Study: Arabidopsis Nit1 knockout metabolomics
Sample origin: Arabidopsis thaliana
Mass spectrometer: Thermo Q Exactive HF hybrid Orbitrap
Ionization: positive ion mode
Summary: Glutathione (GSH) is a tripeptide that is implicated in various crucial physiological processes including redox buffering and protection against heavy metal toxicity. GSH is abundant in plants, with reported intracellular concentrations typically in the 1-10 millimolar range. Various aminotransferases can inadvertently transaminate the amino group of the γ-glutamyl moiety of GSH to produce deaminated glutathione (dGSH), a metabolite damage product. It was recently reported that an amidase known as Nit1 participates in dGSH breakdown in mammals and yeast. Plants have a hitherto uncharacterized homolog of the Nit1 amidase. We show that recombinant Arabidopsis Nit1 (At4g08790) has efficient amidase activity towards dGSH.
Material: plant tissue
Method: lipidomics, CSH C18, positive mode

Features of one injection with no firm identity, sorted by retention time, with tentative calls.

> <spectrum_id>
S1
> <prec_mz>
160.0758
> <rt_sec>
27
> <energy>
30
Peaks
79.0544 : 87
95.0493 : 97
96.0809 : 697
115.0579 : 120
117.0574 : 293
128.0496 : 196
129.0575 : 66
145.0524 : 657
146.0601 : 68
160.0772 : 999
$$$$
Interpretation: Ion formula C10H10NO+; adduct and structure open. Possibly formed in the source. The spectrum may be mixed.
Annotated peaks: m/z 79.0544 C6H7+ (loss of C4H3NO); m/z 95.0493 C6H7O+ (loss of C4H3N); m/z 117.0574 C8H7N+•; m/z 128.0496 C9H6N+ (loss of CH4O); m/z 145.0524 C9H7NO+•; m/z 146.0601 C9H8NO+ (loss of CH2); m/z 160.0772 C10H10NO+ precursor

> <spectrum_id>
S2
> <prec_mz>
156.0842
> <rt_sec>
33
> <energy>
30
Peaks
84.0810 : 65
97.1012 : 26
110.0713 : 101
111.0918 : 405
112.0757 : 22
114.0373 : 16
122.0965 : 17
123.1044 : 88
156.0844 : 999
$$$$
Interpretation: Ion formula C8H14NS+; adduct and structure open. Possibly formed in the source.

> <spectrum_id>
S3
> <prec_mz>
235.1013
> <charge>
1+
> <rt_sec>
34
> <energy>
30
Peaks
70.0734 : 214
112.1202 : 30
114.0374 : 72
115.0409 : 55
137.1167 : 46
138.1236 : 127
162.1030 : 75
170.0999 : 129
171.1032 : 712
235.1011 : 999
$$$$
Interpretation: Ion formula C10H20NOS2+; adduct and structure open. The selected precursor is its M+1 isotope peak.
